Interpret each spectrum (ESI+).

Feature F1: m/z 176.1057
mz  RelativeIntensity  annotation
54.0345  17
67.0421  20
68.0498  43  C4H6N+ (loss of C5H9NaO)
81.0449  19
82.0527  342
83.0605  37
86.0238  23
93.0449  57
94.0527  187
95.0604  170
96.0683  26
97.0760  17
108.0682  71
109.0397  23
120.0557  52
122.0712  17
134.0713  464
135.0791  999  C7H12NaO+ (loss of C2H3N)
136.0858  35
148.0870  21
153.0895  58
159.1169  34
161.0823  66
176.1058  655  precursor
Ion formula probably C9H15NNaO+. Another ion of the same compound would help confirm this. RT 6.4 min.

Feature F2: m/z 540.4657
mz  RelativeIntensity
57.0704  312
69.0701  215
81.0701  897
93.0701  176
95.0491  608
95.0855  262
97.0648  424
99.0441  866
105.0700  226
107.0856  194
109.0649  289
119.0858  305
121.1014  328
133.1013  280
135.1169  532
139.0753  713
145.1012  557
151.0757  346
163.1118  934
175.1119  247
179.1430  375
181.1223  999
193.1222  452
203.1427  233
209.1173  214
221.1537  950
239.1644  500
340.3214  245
Fragments with one fitting formula: 145.1012 C11H13+, 135.1169 C10H15+, 119.0858 C9H11+, 107.0856 C8H11+, 105.0700 C8H9+, 95.0855 C7H11+, 93.0701 C7H9+, 81.0701 C6H9+, 69.0701 C5H9+, 57.0704 C4H9+. No confident formula. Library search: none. RT 6.4 min.

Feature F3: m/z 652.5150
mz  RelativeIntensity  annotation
81.0700  220  C6H9+
93.0699  159  C7H9+
95.0855  170  C7H11+
99.0441  159  C5H7O2+
107.0856  240  C8H11+
109.0650  240  C7H9O+
109.1012  193  C8H13+
111.0807  210  C7H11O+
121.1011  154
125.0596  164  C7H9O2+
125.0965  229
133.1014  222
135.1172  220  C10H15+
139.0756  277  C8H11O2+
141.0906  266  C8H13O2+
145.1013  205  C11H13+
151.1118  425  C10H15O+
153.0911  492  C9H13O2+
159.1169  130  C12H15+
167.1070  249  C10H15O2+
183.1018  307  C10H15O3+
209.1176  617  C12H17O3+
223.1331  266  C13H19O3+
267.1588  369  C15H23O4+
279.1587  353  C16H23O4+
297.1697  402  C16H25O5+
343.2268  188  C22H31O3+
361.2382  999
Likely formula C38H66O7 ([M+NH4]+, ion C38H70NO7+). RT 6.5 min.

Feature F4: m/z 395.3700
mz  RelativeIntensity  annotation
57.0341  160
57.0704  226  C4H9+
69.0703  174  C5H9+
71.0859  277  C5H11+
81.0700  586  C6H9+
83.0859  216  C6H11+
85.1013  239  C6H13+
93.0700  166  C7H9+
95.0854  340  C7H11+
97.1013  169  C7H13+
105.0701  199  C8H9+
107.0855  151  C8H11+
109.1012  280  C8H13+
111.1168  134  C8H15+
121.1016  127
131.0859  136  C10H11+
133.1011  355
135.1169  125  C10H15+
145.1013  495  C11H13+
147.1170  300  C11H15+
149.1340  86
157.1013  64  C12H13+
159.1169  454  C12H15+
161.1322  109  C12H17+
173.1328  203  C13H17+
199.1485  148  C15H19+ (loss of C14H28)
213.1642  115  C16H21+ (loss of C13H26)
395.3700  999  precursor
Likely formula C29H50O2 ([M+H-2H2O]+, ion C29H47+). RT 6.5 min.

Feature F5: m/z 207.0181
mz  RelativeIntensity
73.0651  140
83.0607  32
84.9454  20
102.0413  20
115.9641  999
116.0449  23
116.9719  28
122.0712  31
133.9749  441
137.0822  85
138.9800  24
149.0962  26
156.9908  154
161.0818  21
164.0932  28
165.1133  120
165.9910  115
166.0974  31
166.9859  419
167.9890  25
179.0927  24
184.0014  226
Reads as inorganic or metal-containing ion. A better scan would help confirm this. RT 6.5 min.

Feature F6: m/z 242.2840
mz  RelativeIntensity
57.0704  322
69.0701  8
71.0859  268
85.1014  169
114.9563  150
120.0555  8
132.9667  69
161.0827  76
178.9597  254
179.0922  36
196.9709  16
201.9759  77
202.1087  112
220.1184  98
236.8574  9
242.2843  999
Ion formula C16H36N+; adduct and structure open. May be an in-source fragment. RT 6.6 min.

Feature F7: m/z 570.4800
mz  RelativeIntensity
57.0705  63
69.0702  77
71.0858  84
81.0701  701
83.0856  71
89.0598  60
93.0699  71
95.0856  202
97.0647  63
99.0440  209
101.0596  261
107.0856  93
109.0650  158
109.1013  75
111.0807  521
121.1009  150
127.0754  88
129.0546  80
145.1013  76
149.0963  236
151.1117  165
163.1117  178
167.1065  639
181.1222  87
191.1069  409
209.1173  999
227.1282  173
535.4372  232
Fragments with one fitting formula: 145.1013 C11H13+, 109.1013 C8H13+, 107.0856 C8H11+, 95.0856 C7H11+, 93.0699 C7H9+, 89.0598 C4H9O2+, 83.0856 C6H11+, 81.0701 C6H9+, 71.0858 C5H11+, 69.0702 C5H9+, 57.0705 C4H9+. No confident formula. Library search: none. RT 6.6 min.

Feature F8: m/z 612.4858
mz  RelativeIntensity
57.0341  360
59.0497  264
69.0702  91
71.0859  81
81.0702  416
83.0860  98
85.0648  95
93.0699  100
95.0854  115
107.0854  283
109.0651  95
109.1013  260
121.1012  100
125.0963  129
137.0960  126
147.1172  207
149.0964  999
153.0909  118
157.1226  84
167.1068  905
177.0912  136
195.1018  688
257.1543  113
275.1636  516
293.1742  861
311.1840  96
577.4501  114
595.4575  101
Losses from the precursor: NH3 to 595.4575, H2O + NH3 to 577.4501. Fragments with one fitting formula: 157.1226 C9H17O2+, 147.1172 C11H15+, 109.1013 C8H13+, 109.0651 C7H9O+, 107.0854 C8H11+, 95.0854 C7H11+, 93.0699 C7H9+, 83.0860 C6H11+, 81.0702 C6H9+, 71.0859 C5H11+, 69.0702 C5H9+, 59.0497 C3H7O+, 57.0341 C3H5O+. Formula candidates: C35H66NO7+ (100% of fragment height). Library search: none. RT 6.6 min.

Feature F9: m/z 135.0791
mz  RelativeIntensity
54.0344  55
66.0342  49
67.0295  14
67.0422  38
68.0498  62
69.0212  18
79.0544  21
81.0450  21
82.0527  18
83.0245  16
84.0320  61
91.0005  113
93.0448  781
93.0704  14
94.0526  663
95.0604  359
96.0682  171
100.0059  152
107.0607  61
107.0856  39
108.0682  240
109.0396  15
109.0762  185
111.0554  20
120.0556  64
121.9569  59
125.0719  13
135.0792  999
Losses from the precursor: HCN to 108.0682. Fragments with one fitting formula: 107.0607 C6H7N2+, 95.0604 C5H7N2+, 93.0448 C5H5N2+, 68.0498 C4H6N+, 66.0342 C4H4N+. No confident formula. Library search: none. RT 6.6 min.

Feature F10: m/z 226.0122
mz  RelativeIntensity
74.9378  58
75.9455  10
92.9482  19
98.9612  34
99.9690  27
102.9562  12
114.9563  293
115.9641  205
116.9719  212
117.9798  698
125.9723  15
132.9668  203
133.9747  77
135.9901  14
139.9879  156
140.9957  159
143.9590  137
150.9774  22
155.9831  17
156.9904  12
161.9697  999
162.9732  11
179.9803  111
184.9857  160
Reads as inorganic or metal-containing ion. RT 6.6 min.

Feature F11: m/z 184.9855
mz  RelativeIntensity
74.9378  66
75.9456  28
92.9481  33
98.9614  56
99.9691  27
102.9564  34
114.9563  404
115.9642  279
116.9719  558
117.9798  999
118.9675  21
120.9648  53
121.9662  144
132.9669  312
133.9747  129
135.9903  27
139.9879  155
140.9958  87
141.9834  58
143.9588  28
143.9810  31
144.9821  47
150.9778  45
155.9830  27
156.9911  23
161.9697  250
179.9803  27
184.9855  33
Reads as inorganic or metal-containing ion. RT 6.6 min.

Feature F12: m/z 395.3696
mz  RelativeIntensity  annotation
57.0340  155
57.0704  250  C4H9+
69.0703  218  C5H9+
71.0858  242  C5H11+
81.0701  650  C6H9+
83.0858  248  C6H11+
85.1013  240  C6H13+
93.0699  163  C7H9+
95.0854  412  C7H11+
97.1011  259  C7H13+
105.0699  175  C8H9+
107.0854  186  C8H11+
109.1012  260  C8H13+
111.1168  145  C8H15+
117.0700  79  C9H9+
119.0856  146  C9H11+
121.1009  69
131.0855  172  C10H11+
133.1013  426
135.1167  129  C10H15+
145.1014  609  C11H13+
147.1170  390  C11H15+
157.1012  167  C12H13+
159.1170  650  C12H15+
161.1325  191  C12H17+
173.1323  194  C13H17+
199.1484  163  C15H19+ (loss of C14H28)
395.3691  999  precursor
Likely formula C29H50O2 ([M+H-2H2O]+, ion C29H47+). RT 6.7 min.

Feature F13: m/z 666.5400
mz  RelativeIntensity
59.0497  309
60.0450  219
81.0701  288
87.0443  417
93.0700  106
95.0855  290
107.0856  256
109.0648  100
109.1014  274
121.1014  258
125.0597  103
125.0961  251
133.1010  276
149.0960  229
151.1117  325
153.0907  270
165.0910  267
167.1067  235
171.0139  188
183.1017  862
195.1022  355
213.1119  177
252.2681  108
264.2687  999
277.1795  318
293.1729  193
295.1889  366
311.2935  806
Fragments with one fitting formula: 109.1014 C8H13+, 107.0856 C8H11+, 95.0855 C7H11+, 93.0700 C7H9+, 87.0443 C4H7O2+, 81.0701 C6H9+, 60.0450 C2H6NO+, 59.0497 C3H7O+. No confident formula. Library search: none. RT 6.7 min.

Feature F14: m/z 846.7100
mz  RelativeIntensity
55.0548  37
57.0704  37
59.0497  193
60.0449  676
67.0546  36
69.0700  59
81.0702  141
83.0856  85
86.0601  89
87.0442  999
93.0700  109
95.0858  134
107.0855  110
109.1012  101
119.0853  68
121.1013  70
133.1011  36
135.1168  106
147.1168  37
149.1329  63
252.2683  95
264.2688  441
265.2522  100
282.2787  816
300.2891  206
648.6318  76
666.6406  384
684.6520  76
Fragments with one fitting formula: 149.1329 C11H17+, 135.1168 C10H15+, 119.0853 C9H11+, 109.1012 C8H13+, 107.0855 C8H11+, 95.0858 C7H11+, 93.0700 C7H9+, 87.0442 C4H7O2+, 86.0601 C4H8NO+, 83.0856 C6H11+, 81.0702 C6H9+, 69.0700 C5H9+, 60.0449 C2H6NO+, 59.0497 C3H7O+. No confident formula. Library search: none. RT 6.7 min.

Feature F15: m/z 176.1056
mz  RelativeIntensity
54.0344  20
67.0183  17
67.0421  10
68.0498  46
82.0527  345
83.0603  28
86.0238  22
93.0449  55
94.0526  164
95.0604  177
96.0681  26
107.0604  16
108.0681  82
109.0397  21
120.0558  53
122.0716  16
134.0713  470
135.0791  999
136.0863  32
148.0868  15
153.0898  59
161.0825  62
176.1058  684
No confident formula. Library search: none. RT 6.7 min.

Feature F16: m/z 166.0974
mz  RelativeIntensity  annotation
81.0449  25
83.0606  162  C4H7N2+ (loss of C4H5NO)
84.9458  23
95.0602  13
97.0763  13
102.9563  39
107.0604  68  C6H7N2+ (loss of C2H5NO)
109.0759  25
116.9719  23
122.0713  546  C6H8N3+ (loss of C2H4O)
123.0668  31
123.0750  52
123.0810  11
124.0870  999  C6H10N3+ (loss of C2H2O)
125.0822  596
125.9725  55
138.1024  36
148.0871  87  C8H10N3+ (loss of H2O)
150.1031  11
166.0976  406  precursor
Likely formula C8H11N3O ([M+H]+, ion C8H12N3O+). RT 6.8 min.
Structure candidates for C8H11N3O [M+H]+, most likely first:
N-[(2-methylpyrimidin-4-yl)methyl]acetamide, CC(=O)NCc1ccnc(C)n1 (0.05)
CC(=O)Cc1cnc(C)nc1N (in silico) (0.05)
Cc1ncc(CCC=O)c(N)n1 (in silico) (0.03)
not listed (0.87)

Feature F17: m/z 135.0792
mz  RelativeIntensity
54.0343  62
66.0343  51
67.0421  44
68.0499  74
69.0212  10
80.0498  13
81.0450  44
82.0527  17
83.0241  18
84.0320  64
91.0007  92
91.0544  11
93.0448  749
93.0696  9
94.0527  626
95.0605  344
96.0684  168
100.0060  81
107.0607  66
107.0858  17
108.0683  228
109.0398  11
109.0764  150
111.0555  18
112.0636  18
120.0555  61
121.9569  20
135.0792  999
Losses from the precursor: HCN to 108.0683. Fragments with one fitting formula: 120.0555 C6H6N3+, 107.0607 C6H7N2+, 95.0605 C5H7N2+, 93.0448 C5H5N2+, 81.0450 C4H5N2+, 68.0499 C4H6N+, 66.0343 C4H4N+. No confident formula. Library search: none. RT 6.8 min.

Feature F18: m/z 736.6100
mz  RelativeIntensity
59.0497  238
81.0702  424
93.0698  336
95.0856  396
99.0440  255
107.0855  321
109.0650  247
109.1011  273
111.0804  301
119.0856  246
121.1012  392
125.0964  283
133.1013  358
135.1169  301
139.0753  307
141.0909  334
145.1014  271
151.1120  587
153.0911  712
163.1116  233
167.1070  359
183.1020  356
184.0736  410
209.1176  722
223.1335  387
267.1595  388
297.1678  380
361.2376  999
Formula candidates: C44H82NO7+ (95% of fragment height). The first would be C44H81NO7 as [M+H]+. Under C44H82NO7+: peaks explained: 361.2376 C22H33O4+, 267.1595 C15H23O4+, 223.1335 C13H19O3+, 209.1176 C12H17O3+, 183.1020 C10H15O3+, 167.1070 C10H15O2+, 163.1116 C11H15O+, 153.0911 C9H13O2+, 151.1120 C10H15O+, 145.1014 C11H13+, 141.0909 C8H13O2+, 139.0753 C8H11O2+, 135.1169 C10H15+, 119.0856 C9H11+, 111.0804 C7H11O+, 109.1011 C8H13+, 109.0650 C7H9O+, 107.0855 C8H11+, 99.0440 C5H7O2+, 95.0856 C7H11+, 93.0698 C7H9+, 81.0702 C6H9+, 59.0497 C3H7O+. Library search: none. RT 6.8 min.

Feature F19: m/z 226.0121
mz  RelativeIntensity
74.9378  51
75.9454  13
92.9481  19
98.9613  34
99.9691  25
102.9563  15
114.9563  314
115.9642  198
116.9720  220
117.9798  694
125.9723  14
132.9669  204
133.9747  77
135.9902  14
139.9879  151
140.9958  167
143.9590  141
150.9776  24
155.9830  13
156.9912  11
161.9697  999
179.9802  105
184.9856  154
Reads as inorganic or metal-containing ion. RT 6.8 min.

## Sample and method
Species: Homo sapiens
Acquired on: Q Exactive
Preparation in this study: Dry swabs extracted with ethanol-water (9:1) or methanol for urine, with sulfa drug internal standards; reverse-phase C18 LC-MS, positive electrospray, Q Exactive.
Material: vagina
Clinical group: healthy
Extract: ethanol-water (9:1)
Method: C18 positive ESI, Q Exactive
Study: Amerindians UrbanizationGradient
Repository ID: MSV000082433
